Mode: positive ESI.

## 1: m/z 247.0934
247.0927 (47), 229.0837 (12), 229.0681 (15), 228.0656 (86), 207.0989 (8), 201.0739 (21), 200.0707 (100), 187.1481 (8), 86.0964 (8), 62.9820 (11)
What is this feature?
Tentative composition C12H16NaO4+. A better scan would help confirm this. Some main peaks are unassigned, so the spectrum may be mixed. Elutes at 119 s.

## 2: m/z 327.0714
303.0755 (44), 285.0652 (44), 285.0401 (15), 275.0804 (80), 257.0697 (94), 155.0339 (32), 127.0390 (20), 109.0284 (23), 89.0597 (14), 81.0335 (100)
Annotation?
Tentative composition C14H15O9+. Another ion of the same compound would help confirm this. Some main peaks are unassigned, so the spectrum may be mixed. Elutes at 133 s.

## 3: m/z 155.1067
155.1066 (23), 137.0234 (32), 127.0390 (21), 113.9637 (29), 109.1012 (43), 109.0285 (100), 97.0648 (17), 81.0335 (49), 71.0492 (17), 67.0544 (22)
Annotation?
C9H15O2+; most likely C9H14O2 as [M+H]+. No structure assigned. Elutes at 140 s.
Peak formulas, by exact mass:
m/z 155.1066 C9H15O2+ precursor
m/z 109.1012 C8H13+ (loss of CH2O2)
m/z 97.0648 C6H9O+ (loss of C3H6O)
m/z 81.0335 C5H5O+ (loss of C4H10O)
m/z 71.0492 C4H7O+ (loss of C5H8O)
m/z 67.0544 C5H7+ (loss of C4H8O2)

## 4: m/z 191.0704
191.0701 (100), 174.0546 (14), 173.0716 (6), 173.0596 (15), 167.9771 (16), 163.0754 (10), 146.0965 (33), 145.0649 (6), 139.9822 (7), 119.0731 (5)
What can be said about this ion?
Ion formula C11H11O3+; adduct and structure open. Elutes at 135 s.

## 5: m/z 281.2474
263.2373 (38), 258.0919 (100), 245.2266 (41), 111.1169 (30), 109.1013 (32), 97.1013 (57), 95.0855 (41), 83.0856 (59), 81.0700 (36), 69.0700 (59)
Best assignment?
Ion formula C18H33O2+; adduct and structure open. Elutes at 141 s.
Peak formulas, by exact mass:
m/z 263.2373 C18H31O+ (loss of H2O)
m/z 245.2266 C18H29+ (loss of 2 H2O)
m/z 111.1169 C8H15+
m/z 109.1013 C8H13+
m/z 97.1013 C7H13+
m/z 95.0855 C7H11+
m/z 83.0856 C6H11+
m/z 81.0700 C6H9+
m/z 69.0700 C5H9+

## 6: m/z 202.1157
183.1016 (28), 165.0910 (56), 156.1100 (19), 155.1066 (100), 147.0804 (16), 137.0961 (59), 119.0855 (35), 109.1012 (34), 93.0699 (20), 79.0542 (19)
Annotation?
C10H17O4+; most likely C10H16O4 as [M+H]+. No structure assigned. The selected precursor is its M+1 isotope peak. Elutes at 138 s.

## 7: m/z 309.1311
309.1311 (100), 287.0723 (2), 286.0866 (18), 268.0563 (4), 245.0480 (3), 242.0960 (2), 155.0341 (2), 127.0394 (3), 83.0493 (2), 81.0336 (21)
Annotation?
Ion formula C14H22NaO6+; adduct and structure open. A better scan would help confirm this. Elutes at 130 s.

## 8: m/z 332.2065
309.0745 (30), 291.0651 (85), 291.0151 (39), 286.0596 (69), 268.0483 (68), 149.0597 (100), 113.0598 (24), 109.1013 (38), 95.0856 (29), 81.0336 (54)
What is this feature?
Tentative composition C16H30NO6+. A better scan would help confirm this. Elutes at 126 s.

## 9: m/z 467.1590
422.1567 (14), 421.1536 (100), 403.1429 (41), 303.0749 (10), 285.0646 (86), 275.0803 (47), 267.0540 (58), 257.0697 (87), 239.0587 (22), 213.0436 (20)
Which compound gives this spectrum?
Ranked ion formulas (unconfirmed): C20H27N4O7S+, score 0.30. Mass differences fit CH2O2 to 421.1536, CH2O2 + H2O to 403.1429. Elutes at 141 s.

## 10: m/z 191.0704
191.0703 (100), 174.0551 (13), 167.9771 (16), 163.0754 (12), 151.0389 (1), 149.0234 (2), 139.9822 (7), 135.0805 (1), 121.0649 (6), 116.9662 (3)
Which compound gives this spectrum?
Tentative composition C11H11O3+. A better scan would help confirm this. Elutes at 114 s.

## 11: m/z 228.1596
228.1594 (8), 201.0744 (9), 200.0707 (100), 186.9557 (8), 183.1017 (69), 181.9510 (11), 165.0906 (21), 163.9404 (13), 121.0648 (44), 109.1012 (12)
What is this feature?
C12H22NO3+; most likely C12H18O3 as [M+NH4]+. No structure assigned. Elutes at 134 s.
Peak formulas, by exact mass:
m/z 228.1594 C12H22NO3+ precursor
m/z 183.1017 C10H15O3+ (loss of C2H7N)
m/z 165.0906 C10H13O2+ (loss of C2H9NO)
m/z 121.0648 C8H9O+
m/z 109.1012 C8H13+

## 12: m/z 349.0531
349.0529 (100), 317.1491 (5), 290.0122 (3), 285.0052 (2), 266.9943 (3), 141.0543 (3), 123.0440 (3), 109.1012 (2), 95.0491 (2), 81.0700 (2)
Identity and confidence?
Tentative composition C14H14NaO9+. Another ion of the same compound would help confirm this. Elutes at 133 s.

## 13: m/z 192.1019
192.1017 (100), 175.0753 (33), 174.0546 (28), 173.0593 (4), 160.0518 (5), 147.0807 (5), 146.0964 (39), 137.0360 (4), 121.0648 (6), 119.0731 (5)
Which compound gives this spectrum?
Ion formula C11H14NO2+; adduct and structure open. A better scan would help confirm this. Elutes at 134 s.
Peak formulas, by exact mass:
m/z 192.1017 C11H14NO2+ precursor
m/z 175.0753 C11H11O2+ (loss of NH3)
m/z 160.0518 C10H8O2+•
m/z 147.0807 C10H11O+ (loss of CH3NO)
m/z 146.0964 C10H12N+ (loss of CH2O2)
m/z 121.0648 C8H9O+ (loss of C3H5NO)
m/z 119.0731 C8H9N+•

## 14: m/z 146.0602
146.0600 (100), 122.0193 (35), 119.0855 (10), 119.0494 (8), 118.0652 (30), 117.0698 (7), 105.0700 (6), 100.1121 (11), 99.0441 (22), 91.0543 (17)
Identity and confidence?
Tentative composition C9H8NO+. Elutes at 121 s.

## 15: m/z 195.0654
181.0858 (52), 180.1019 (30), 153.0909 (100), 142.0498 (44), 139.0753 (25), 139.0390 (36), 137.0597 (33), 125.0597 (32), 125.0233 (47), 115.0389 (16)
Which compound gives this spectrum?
C10H11O4+; most likely C10H10O4 as [M+H]+. No structure assigned. Elutes at 120 s.
Peak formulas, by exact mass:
m/z 139.0753 C8H11O2+ (loss of C2O2)
m/z 139.0390 C7H7O3+ (loss of C3H4O)
m/z 137.0597 C8H9O2+ (loss of C2H2O2)
m/z 125.0597 C7H9O2+ (loss of C3H2O2)
m/z 125.0233 C6H5O3+ (loss of C4H6O)
m/z 115.0389 C5H7O3+ (loss of C5H4O)

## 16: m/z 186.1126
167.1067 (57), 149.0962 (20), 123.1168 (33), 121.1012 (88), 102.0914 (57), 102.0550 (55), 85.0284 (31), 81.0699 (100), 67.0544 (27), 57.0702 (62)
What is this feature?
C9H16NO3+; most likely C9H15NO3 as [M+H]+. No structure assigned. A better scan would help confirm this. Elutes at 133 s.
Ranked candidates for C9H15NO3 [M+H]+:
CC(=O)CC(=O)NC(=O)CC(C)C (in silico), p=0.06
2-methyl-N-(3-oxobutanoyl)butanamide, CCC(C)C(=O)NC(=O)CC(C)=O, p=0.05
N-(3-oxobutanoyl)pentanamide, CCCCC(=O)NC(=O)CC(C)=O, p=0.04
something else, p=0.85
Peak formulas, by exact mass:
m/z 102.0914 C5H12NO+ (loss of C4H4O2)
m/z 102.0550 C4H8NO2+ (loss of C5H8O)
m/z 85.0284 C4H5O2+
m/z 81.0699 C6H9+
m/z 67.0544 C5H7+
m/z 57.0702 C4H9+

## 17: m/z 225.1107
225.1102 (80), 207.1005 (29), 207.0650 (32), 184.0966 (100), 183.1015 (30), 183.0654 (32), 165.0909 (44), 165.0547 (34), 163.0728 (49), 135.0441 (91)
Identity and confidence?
Tentative composition C10H18NaO4+. The call may need more than this one scan. Elutes at 136 s.

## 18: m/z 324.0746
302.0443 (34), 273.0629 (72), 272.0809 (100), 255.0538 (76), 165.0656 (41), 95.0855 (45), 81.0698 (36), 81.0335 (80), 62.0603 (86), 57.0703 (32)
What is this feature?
Ranked ion formulas (unconfirmed): C11H18NO8S+, score 0.27. Fragments with one fitting formula: 95.0855 C7H11+, 81.0698 C6H9+, 81.0335 C5H5O+, 62.0603 C2H8NO+, 57.0703 C4H9+. Elutes at 127 s.

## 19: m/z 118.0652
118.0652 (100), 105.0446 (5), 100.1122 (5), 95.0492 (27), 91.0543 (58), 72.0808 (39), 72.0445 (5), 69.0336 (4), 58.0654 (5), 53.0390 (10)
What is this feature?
Tentative composition C8H8N+. Elutes at 134 s.
Peak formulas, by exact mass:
m/z 118.0652 C8H8N+ precursor
m/z 91.0543 C7H7+ (loss of HCN)
m/z 53.0390 C4H5+ (loss of C4H3N)

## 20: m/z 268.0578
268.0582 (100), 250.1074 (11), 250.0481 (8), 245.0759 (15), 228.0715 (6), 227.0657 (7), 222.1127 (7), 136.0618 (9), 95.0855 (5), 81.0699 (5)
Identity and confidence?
Mass differences fit H2O to 250.0481. Fragments with one fitting formula: 136.0618 C5H6N5+, 81.0699 C6H9+. Commonly read as 136.0618 (protonated adenine), though other structures fit. Elutes at 138 s.

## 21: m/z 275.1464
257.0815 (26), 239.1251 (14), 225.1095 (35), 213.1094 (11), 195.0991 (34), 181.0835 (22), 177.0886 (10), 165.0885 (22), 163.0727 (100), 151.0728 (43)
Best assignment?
Tentative composition C9H19N6O4+. Elutes at 137 s.
Ranked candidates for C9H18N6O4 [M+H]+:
COCN(CO)c1nc(N)nc(N(CO)COC)n1 (in silico), p=0.09
COCN(COC)c1nc(N)nc(N(CO)CO)n1, p=0.07
COCNc1nc(NCOC)nc(N(CO)CO)n1, p=0.04
something else, p=0.80
Peak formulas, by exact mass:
m/z 239.1251 C9H15N6O2+ (loss of 2 H2O)
m/z 225.1095 C8H13N6O2+ (loss of CH6O2)
m/z 213.1094 C7H13N6O2+ (loss of C2H6O2)
m/z 195.0991 C7H11N6O+ (loss of C2H8O3)
m/z 181.0835 C6H9N6O+ (loss of C3H10O3)
m/z 177.0886 C7H9N6+ (loss of C2H10O4)
m/z 165.0885 C6H9N6+
m/z 163.0727 C6H7N6+

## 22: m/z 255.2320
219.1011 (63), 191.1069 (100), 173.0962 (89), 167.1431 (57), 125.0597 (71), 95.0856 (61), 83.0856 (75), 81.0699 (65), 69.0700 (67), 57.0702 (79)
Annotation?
Ion formula C16H31O2+; adduct and structure open. Elutes at 123 s.
Peak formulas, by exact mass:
m/z 167.1431 C11H19O+ (loss of C5H12O)
m/z 95.0856 C7H11+
m/z 83.0856 C6H11+
m/z 81.0699 C6H9+
m/z 69.0700 C5H9+
m/z 57.0702 C4H9+

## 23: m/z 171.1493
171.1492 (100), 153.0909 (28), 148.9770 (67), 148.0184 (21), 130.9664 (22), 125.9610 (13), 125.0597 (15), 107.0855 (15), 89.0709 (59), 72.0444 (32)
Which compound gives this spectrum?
Tentative composition C9H19N2O+. Elutes at 128 s.

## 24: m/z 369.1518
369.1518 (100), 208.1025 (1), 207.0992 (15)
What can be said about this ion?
Ion formula C16H26NaO8+; adduct and structure open. Elutes at 140 s.
Peak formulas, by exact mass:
m/z 369.1518 C16H26NaO8+ precursor
m/z 207.0992 C10H16NaO3+

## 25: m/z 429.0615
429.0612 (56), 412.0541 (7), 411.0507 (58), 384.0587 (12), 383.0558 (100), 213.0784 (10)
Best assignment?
Ranked ion formulas (unconfirmed): C18H19Cl2N2O6+, score 0.73. If right, neutral C18H18Cl2N2O6, [M+H]+. If C18H19Cl2N2O6+: assigned ions: 411.0507 C18H17Cl2N2O5+, 383.0558 C17H17Cl2N2O4+, 213.0784 C10H14ClN2O+. Mass differences fit H2O to 411.0507, CH2O2 to 383.0558. Elutes at 128 s.

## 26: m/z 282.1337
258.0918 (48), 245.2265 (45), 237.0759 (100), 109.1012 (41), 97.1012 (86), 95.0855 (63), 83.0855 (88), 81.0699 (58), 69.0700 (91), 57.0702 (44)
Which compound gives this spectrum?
C14H20NO5+; most likely C14H16O5 as [M+NH4]+. No structure assigned. Elutes at 125 s.
Ranked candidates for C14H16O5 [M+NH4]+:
ethyl 4,6-dimethoxy-3-methyl-1-benzofuran-2-carboxylate, CCOC(=O)c1oc2cc(OC)cc(OC)c2c1C, p=0.12
CCOC(=O)c1c(C)oc2cc(OCC)c(O)cc12, p=0.08
ethyl 5,6-dimethoxy-2-methyl-1-benzofuran-3-carboxylate, CCOC(=O)c1c(C)oc2cc(OC)c(OC)cc12, p=0.08
something else, p=0.72
Peak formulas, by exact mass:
m/z 237.0759 C12H13O5+ (loss of C2H7N)
m/z 109.1012 C8H13+
m/z 97.1012 C7H13+
m/z 95.0855 C7H11+
m/z 83.0855 C6H11+
m/z 81.0699 C6H9+
m/z 69.0700 C5H9+
m/z 57.0702 C4H9+

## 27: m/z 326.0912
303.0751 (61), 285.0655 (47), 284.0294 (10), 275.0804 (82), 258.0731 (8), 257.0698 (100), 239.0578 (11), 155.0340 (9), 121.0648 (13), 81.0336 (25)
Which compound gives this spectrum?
Fragments with one fitting formula: 155.0340 C7H7O4+, 121.0648 C8H9O+, 81.0336 C5H5O+. Elutes at 138 s.

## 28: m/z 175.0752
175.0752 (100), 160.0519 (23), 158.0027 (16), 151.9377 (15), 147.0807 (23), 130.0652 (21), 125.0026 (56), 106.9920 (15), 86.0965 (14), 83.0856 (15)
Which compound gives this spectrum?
Mass differences fit CO to 147.0807. Fragments with one fitting formula: 130.0652 C9H8N+, 86.0965 C5H12N+. Commonly read as 130.0652 (indole methylene), 86.0965 (leucine or isoleucine immonium), though other structures fit. Elutes at 118 s.

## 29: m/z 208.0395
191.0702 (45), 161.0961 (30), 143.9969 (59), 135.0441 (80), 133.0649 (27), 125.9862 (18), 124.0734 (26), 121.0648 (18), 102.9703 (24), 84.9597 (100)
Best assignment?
Likely inorganic or metal-containing ion. A better scan would help confirm this. Elutes at 126 s.

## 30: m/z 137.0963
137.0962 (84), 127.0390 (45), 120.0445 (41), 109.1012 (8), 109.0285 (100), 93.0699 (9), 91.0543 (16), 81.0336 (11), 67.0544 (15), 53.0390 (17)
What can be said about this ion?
Ion formula C9H13O+; adduct and structure open. Elutes at 137 s.

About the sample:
Species: Alternaria
Acquired on: Q Exactive
Study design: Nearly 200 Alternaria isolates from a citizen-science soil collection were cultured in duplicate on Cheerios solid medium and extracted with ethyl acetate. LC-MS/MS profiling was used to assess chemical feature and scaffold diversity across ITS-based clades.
Time: 3 weeks
Method: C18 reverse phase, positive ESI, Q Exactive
Material: fungal culture extract
Extract: ethyl acetate
Project: Chemical and Genetic Fungal Diversity
Accession: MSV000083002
